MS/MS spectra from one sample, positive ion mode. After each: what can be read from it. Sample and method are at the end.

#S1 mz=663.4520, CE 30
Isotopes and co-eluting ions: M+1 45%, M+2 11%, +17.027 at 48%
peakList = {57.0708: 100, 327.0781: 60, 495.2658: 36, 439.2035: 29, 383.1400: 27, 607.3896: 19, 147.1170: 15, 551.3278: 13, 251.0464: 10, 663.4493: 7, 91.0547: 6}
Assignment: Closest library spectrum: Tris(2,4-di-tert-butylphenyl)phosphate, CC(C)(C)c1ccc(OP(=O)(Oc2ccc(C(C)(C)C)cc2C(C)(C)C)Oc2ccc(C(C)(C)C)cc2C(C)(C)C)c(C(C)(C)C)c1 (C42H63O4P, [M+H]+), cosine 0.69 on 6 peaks; too weak to name it. Candidate ion formulas, none certain: C44H59N2O3+, score 0.41. Low-mass fragments fit 147.1170 C11H15+, 91.0547 C7H7+, 57.0708 C4H9+. Eluted at 14.6 min.

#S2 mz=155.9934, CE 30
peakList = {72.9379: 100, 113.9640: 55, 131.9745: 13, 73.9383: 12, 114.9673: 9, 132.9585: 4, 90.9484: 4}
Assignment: Reads as inorganic or metal-containing ion. (p = 0.80) The spectrum may be mixed. Eluted at 15.8 min.

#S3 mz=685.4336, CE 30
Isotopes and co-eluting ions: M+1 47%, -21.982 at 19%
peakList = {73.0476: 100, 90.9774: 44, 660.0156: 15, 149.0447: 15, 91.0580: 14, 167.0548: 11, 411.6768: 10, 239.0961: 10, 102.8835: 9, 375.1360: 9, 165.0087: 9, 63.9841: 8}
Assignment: Best ion formula, uncertain: C42H63NaO4P+. This ion alone may not settle the call. Some main peaks are unassigned, so the spectrum may be mixed. Eluted at 15.5 min.

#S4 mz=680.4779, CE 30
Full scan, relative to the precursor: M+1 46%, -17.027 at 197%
peakList = {57.0708: (100, "C4H9+"), 495.2680: (70, "C30H40O4P+"), 136.0220: 50, 327.0771: 50, 663.4539: (38, "C42H64O4P+"), 383.1402: 36, 439.2041: (31, "C26H32O4P+"), 147.1171: (27, "C11H15+"), 165.0040: 15, 660.0417: 14, 607.3895: 13, 431.9789: 9, 660.2202: 9, 67.0552: (8, "C5H7+"), 97.1017: (8, "C7H13+"), 138.0780: 8, 164.9789: 7, 164.9469: 7}
Assignment: [M+NH4]+ of C42H63O4P; best candidate, uncertain: Tris(2,4-di-tert-butylphenyl)phosphate, CC(C)(C)c1ccc(OP(=O)(Oc2ccc(C(C)(C)C)cc2C(C)(C)C)Oc2ccc(C(C)(C)C)cc2C(C)(C)C)c(C(C)(C)C)c1. Likely class: Organic phosphoric acids and derivatives. A better scan would help confirm this. (p = 0.68). Eluted at 15.4 min.
Ranked candidates for C42H63O4P [M+NH4]+: Tris(2,4-di-tert-butylphenyl)phosphate, CC(C)(C)c1ccc(OP(=O)(Oc2ccc(C(C)(C)C)cc2C(C)(C)C)Oc2ccc(C(C)(C)C)cc2C(C)(C)C)c(C(C)(C)C)c1 0.68; something else 0.32

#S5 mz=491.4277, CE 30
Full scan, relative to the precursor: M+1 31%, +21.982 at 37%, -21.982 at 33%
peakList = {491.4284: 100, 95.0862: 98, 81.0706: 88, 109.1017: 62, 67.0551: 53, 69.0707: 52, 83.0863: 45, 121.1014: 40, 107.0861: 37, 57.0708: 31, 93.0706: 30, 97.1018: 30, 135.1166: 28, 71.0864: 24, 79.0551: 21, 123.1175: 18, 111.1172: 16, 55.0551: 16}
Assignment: Candidate ion formulas, none certain: C32H59OS+, score 0.42. Low-mass fragments fit 123.1175 C9H15+, 121.1014 C9H13+, 111.1172 C8H15+, 109.1017 C8H13+, 107.0861 C8H11+, 97.1018 C7H13+, 95.0862 C7H11+, 93.0706 C7H9+, 83.0863 C6H11+, 81.0706 C6H9+, 79.0551 C6H7+, 71.0864 C5H11+, 69.0707 C5H9+, 67.0551 C5H7+, 57.0708 C4H9+, 55.0551 C4H7+. Eluted at 14.5 min.

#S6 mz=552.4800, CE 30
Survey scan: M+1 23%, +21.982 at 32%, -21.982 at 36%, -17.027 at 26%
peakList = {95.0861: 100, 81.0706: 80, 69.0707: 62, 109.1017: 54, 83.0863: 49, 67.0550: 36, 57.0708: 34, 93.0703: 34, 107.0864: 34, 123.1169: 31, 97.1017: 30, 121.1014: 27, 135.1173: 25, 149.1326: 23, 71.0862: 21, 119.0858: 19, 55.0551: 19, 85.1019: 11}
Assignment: Candidate ion formulas, none certain: C34H66NO2S+, score 0.44. Low-mass fragments fit 149.1326 C11H17+, 135.1173 C10H15+, 123.1169 C9H15+, 121.1014 C9H13+, 119.0858 C9H11+, 109.1017 C8H13+, 107.0864 C8H11+, 97.1017 C7H13+, 95.0861 C7H11+, 93.0703 C7H9+, 85.1019 C6H13+, 83.0863 C6H11+, 81.0706 C6H9+, 71.0862 C5H11+, 69.0707 C5H9+, 67.0550 C5H7+, 57.0708 C4H9+, 55.0551 C4H7+. Eluted at 14.0 min.

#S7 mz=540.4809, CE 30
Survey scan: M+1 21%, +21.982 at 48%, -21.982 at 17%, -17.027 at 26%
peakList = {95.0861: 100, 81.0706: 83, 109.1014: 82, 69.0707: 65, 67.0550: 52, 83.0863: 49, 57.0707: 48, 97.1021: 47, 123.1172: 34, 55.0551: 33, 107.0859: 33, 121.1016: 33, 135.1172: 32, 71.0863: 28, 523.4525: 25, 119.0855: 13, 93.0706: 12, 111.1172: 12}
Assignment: Candidate ion formulas, none certain: C33H66NO2S+, score 0.57. Assuming C33H66NO2S+: fragments: 135.1172 C10H15+, 123.1172 C9H15+, 121.1016 C9H13+, 119.0855 C9H11+, 111.1172 C8H15+, 109.1014 C8H13+, 107.0859 C8H11+, 97.1021 C7H13+, 95.0861 C7H11+, 93.0706 C7H9+, 83.0863 C6H11+, 81.0706 C6H9+, 71.0863 C5H11+, 69.0707 C5H9+, 67.0550 C5H7+, 57.0707 C4H9+, 55.0551 C4H7+. Eluted at 15.0 min.

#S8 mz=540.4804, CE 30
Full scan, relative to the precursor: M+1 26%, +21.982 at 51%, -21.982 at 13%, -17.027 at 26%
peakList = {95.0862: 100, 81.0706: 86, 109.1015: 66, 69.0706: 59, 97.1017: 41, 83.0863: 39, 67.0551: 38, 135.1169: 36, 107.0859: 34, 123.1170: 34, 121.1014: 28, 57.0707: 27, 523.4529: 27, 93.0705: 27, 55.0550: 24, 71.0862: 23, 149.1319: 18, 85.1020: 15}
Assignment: Candidate ion formulas, none certain: C33H66NO2S+, score 0.16. Low-mass fragments fit 135.1169 C10H15+, 123.1170 C9H15+, 121.1014 C9H13+, 109.1015 C8H13+, 107.0859 C8H11+, 97.1017 C7H13+, 95.0862 C7H11+, 93.0705 C7H9+, 85.1020 C6H13+, 83.0863 C6H11+, 81.0706 C6H9+, 71.0862 C5H11+, 69.0706 C5H9+, 67.0551 C5H7+, 57.0707 C4H9+, 55.0550 C4H7+. Eluted at 13.7 min.

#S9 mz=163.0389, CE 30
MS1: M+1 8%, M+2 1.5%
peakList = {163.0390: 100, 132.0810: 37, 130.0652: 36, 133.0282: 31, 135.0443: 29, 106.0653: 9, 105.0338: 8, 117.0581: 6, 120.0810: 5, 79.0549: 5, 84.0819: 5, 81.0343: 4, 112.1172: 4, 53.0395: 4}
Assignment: Neutral losses: CO to 135.0443, CH2O to 133.0282. Low-mass fragments fit 81.0343 C5H5O+, 79.0549 C6H7+. Eluted at 14.0 min.

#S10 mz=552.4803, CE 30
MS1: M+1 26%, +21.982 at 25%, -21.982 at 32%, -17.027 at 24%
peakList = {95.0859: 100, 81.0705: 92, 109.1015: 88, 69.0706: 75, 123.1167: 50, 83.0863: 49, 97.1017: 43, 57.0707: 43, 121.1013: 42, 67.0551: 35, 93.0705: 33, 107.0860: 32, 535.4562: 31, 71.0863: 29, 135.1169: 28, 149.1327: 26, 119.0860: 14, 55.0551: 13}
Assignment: Candidate ion formulas, none certain: C34H66NO2S+, score 0.59. Assuming C34H66NO2S+: assigned ions: 535.4562 C34H63O2S+, 149.1327 C11H17+, 135.1169 C10H15+, 123.1167 C9H15+, 121.1013 C9H13+, 119.0860 C9H11+, 109.1015 C8H13+, 107.0860 C8H11+, 97.1017 C7H13+, 95.0859 C7H11+, 93.0705 C7H9+, 83.0863 C6H11+, 81.0705 C6H9+, 71.0863 C5H11+, 69.0706 C5H9+, 67.0551 C5H7+, 57.0707 C4H9+, 55.0551 C4H7+. Neutral losses: NH3 to 535.4562. Eluted at 14.8 min.

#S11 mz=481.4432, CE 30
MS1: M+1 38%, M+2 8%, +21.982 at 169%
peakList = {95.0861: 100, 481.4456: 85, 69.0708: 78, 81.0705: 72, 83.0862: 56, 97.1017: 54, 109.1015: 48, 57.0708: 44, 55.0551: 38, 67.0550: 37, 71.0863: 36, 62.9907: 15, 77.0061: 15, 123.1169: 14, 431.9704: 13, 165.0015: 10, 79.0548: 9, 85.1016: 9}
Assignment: Candidate ion formulas, none certain: C31H61OS+, score 0.57. The first would be C31H60OS as [M+H]+. Assuming C31H61OS+: main product ions: 123.1169 C9H15+, 109.1015 C8H13+, 97.1017 C7H13+, 95.0861 C7H11+, 85.1016 C6H13+, 83.0862 C6H11+, 81.0705 C6H9+, 79.0548 C6H7+, 77.0061 C2H5OS+, 71.0863 C5H11+, 69.0708 C5H9+, 67.0550 C5H7+, 62.9907 CH3OS+, 57.0708 C4H9+, 55.0551 C4H7+. Eluted at 15.4 min.

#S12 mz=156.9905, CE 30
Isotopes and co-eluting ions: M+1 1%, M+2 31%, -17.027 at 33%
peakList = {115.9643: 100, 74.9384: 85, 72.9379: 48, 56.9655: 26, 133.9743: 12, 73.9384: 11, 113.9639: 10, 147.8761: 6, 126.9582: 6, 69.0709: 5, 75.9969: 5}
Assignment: Reads as inorganic or metal-containing ion. (p = 0.80). Eluted at 15.6 min.

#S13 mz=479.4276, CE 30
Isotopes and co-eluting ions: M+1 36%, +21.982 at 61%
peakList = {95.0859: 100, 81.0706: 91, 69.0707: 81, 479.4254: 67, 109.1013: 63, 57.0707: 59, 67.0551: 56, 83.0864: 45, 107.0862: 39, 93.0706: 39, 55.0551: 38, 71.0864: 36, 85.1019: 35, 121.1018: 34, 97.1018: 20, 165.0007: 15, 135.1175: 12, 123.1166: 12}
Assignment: Candidate ion formulas, none certain: C31H59OS+, score 0.34. Low-mass fragments fit 135.1175 C10H15+, 121.1018 C9H13+, 109.1013 C8H13+, 107.0862 C8H11+, 97.1018 C7H13+, 95.0859 C7H11+, 93.0706 C7H9+, 85.1019 C6H13+, 83.0864 C6H11+, 81.0706 C6H9+, 71.0864 C5H11+, 69.0707 C5H9+, 67.0551 C5H7+, 57.0707 C4H9+, 55.0551 C4H7+. Eluted at 14.9 min.

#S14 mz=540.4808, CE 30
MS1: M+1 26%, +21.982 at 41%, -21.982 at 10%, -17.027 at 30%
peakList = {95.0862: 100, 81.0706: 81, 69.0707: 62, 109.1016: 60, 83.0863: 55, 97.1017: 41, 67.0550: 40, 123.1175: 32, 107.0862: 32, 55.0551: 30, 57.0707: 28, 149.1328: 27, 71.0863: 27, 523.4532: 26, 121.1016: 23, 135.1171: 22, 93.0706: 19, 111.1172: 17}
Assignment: Candidate ion formulas, none certain: C33H66NO2S+, score 0.58. Assuming C33H66NO2S+: main product ions: 149.1328 C11H17+, 135.1171 C10H15+, 123.1175 C9H15+, 121.1016 C9H13+, 111.1172 C8H15+, 109.1016 C8H13+, 107.0862 C8H11+, 97.1017 C7H13+, 95.0862 C7H11+, 93.0706 C7H9+, 83.0863 C6H11+, 81.0706 C6H9+, 71.0863 C5H11+, 69.0707 C5H9+, 67.0550 C5H7+, 57.0707 C4H9+, 55.0551 C4H7+. Eluted at 13.2 min.

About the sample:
Species: Homo sapiens
Acquired on: Thermo Q Exactive Orbitrap
Time: 24 h
Method: positive mode, reversed phase
Material: cultured cells
Strain: T24 bladder cancer cell line
Treatment: normoxia (control)
Run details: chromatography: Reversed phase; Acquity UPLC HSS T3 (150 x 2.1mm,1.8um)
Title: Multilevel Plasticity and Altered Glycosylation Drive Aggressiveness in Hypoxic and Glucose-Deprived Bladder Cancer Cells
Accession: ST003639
